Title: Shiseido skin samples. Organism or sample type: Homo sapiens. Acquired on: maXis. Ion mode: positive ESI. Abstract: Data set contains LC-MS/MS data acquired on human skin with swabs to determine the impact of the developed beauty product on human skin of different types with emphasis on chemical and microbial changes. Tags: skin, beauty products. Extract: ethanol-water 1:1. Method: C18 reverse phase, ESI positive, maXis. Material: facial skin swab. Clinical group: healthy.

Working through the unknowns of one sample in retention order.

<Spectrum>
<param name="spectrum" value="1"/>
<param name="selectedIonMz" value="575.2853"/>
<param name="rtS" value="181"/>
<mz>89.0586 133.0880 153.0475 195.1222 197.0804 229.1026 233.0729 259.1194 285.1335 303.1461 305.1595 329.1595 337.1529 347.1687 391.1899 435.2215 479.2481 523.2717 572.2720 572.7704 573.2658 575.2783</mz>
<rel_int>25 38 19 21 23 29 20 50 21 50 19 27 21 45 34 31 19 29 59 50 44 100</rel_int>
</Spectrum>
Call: Low-mass fragments fit 89.0586 C4H9O2+.

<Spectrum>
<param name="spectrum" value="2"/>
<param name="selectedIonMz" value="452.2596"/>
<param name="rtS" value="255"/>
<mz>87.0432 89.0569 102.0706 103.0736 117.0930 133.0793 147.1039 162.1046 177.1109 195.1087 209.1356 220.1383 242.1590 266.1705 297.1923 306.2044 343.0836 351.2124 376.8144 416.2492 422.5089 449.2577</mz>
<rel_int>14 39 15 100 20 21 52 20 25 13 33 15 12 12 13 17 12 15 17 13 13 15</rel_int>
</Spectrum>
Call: Losses from the precursor: C6H10O4 to 306.2044. Low-mass fragments fit 117.0930 C6H13O2+, 87.0432 C4H7O2+.

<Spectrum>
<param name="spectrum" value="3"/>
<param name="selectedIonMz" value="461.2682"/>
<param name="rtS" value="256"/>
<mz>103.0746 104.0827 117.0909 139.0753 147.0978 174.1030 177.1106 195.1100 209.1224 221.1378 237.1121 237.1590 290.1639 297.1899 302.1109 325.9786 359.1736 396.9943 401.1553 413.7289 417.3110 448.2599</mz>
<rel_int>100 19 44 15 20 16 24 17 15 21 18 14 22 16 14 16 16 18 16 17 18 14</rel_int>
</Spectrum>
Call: Low-mass fragments fit 104.0827 C3H10N3O+.
